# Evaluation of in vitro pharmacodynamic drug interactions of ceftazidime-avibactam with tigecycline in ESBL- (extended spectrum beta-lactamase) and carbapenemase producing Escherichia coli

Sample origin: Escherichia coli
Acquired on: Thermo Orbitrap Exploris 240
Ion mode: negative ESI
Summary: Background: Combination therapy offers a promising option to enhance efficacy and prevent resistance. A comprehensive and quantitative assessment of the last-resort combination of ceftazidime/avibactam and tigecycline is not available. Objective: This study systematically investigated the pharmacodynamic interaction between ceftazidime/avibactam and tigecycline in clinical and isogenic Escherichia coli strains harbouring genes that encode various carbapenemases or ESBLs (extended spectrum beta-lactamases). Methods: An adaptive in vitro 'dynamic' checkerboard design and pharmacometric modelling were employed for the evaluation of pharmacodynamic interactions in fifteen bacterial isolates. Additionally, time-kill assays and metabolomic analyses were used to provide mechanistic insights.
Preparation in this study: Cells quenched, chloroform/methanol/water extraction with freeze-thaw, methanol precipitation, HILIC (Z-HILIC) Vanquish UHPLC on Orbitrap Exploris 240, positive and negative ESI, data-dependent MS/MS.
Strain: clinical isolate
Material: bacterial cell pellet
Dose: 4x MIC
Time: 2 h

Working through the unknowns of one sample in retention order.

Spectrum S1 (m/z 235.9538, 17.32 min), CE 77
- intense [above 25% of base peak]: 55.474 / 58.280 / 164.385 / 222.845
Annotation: Reads as inorganic or metal-containing ion. A better scan would help confirm this. (p = 0.78)

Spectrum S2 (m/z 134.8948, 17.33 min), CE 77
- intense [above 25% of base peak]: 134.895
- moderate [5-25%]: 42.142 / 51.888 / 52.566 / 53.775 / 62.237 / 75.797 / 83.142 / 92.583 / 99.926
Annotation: Reads as inorganic or metal-containing ion. A better scan would help confirm this. (p = 0.78)

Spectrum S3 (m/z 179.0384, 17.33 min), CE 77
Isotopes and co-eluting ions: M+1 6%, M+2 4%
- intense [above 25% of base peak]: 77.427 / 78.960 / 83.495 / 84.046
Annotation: Tentative composition C6H11O4S-. A better scan would help confirm this. Some main peaks are unassigned, so the spectrum may be mixed.

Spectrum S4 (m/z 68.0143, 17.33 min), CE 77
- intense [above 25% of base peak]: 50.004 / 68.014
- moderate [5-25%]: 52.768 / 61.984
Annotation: Losses from the precursor: H2O to 50.004. Likely formula C3H3NO ([M-H]-, ion C3H2NO-). (p = 0.90)

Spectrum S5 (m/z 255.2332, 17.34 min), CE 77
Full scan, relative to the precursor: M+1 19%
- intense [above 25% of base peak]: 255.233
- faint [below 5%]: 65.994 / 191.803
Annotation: Ion formula C16H31O2-; adduct and structure open. A better scan would help confirm this.

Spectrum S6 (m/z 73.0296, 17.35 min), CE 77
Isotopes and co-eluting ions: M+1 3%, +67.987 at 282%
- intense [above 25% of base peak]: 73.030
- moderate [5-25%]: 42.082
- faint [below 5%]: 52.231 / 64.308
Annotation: Tentative composition C3H5O2-. A better scan would help confirm this.

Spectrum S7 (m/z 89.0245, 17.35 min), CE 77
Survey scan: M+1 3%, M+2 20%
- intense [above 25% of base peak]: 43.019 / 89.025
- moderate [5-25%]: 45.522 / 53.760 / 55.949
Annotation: Losses from the precursor: CH2O2 to 43.019. Ion formula C3H5O3-; adduct and structure open. A better scan would help confirm this. (p = 0.98)

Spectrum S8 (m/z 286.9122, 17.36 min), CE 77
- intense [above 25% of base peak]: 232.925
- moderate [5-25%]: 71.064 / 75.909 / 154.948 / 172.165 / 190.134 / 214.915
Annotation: Reads as inorganic or metal-containing ion. A better scan would help confirm this. (p = 0.78)

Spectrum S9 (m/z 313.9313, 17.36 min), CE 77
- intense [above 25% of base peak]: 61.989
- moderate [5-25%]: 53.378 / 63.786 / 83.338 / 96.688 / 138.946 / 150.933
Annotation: Reads as inorganic or metal-containing ion. A better scan would help confirm this. (p = 0.78)

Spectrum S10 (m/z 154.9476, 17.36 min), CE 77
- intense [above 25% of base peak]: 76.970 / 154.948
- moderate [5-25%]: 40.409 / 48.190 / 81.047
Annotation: Tentative composition C2H3O4S2-. A better scan would help confirm this. (p = 0.89) The spectrum may be mixed.

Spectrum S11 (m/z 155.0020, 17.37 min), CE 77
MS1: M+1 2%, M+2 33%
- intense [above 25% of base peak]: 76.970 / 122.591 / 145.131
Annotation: Tentative composition C3H7O5S-. A better scan would help confirm this. (p = 0.89).
Possible structures for C3H8O5S [M-H]- (probability): methyl 2,2-dihydroxyethanesulfonate, COS(=O)(=O)CC(O)O, p=0.10 | 2-hydroxypropan-2-yl hydrogen sulfate, CC(C)(O)OS(=O)(=O)O, p=0.03 | not listed, p=0.87

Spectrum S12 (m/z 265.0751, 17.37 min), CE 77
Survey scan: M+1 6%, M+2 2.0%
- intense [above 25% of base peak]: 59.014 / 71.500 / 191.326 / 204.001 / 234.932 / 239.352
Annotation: Tentative composition C10H17O6S-. A better scan would help confirm this. Some main peaks are unassigned, so the spectrum may be mixed.

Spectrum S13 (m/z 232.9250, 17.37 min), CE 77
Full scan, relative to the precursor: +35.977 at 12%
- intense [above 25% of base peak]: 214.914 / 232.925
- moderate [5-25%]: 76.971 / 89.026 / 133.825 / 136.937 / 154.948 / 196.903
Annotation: Reads as inorganic or metal-containing ion. (p = 0.80)

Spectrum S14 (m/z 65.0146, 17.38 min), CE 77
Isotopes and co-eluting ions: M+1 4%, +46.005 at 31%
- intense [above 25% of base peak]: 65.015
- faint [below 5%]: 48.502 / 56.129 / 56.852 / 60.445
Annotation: Tentative composition C3HN2-. A better scan would help confirm this.

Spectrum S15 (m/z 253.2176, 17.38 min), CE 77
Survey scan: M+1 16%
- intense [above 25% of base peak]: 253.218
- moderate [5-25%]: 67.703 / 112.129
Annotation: Ion formula C16H29O2-; adduct and structure open. A better scan would help confirm this.

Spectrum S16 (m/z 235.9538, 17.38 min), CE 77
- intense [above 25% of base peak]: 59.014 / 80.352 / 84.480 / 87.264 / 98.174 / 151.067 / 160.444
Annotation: Reads as inorganic or metal-containing ion. A better scan would help confirm this. (p = 0.78)

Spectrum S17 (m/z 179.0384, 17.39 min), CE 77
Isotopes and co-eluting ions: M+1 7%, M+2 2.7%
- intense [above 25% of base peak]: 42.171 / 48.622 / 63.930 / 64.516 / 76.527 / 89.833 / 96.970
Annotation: Tentative composition C6H11O4S-. A better scan would help confirm this. Some main peaks are unassigned, so the spectrum may be mixed.

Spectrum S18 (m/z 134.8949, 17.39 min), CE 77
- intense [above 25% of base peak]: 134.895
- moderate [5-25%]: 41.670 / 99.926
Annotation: Reads as inorganic or metal-containing ion. A better scan would help confirm this. (p = 0.78)

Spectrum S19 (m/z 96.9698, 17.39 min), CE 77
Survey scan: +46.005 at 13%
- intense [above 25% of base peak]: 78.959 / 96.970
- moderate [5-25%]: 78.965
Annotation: Losses from the precursor: H2O to 78.959. Tentative composition CH2ClO3-. A better scan would help confirm this. (p = 0.82).
Possible structures for CH3ClO3 [M-H]- (probability): chloromethanetriol, OC(O)(O)Cl, p=0.26 | not listed, p=0.74

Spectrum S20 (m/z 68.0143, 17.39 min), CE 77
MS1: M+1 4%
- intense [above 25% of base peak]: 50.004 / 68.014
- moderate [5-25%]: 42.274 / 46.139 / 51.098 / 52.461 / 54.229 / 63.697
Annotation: Losses from the precursor: H2O to 50.004. Likely formula C3H3NO ([M-H]-, ion C3H2NO-). A better scan would help confirm this. (p = 0.84)

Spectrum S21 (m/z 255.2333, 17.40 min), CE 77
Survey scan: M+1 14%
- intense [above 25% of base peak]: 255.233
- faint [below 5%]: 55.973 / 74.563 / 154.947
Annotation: Ion formula C16H31O2-; adduct and structure open. A better scan would help confirm this.

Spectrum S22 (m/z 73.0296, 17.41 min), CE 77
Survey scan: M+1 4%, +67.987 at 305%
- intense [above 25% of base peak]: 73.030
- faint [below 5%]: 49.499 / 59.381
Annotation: Tentative composition C3H5O2-. A better scan would help confirm this.
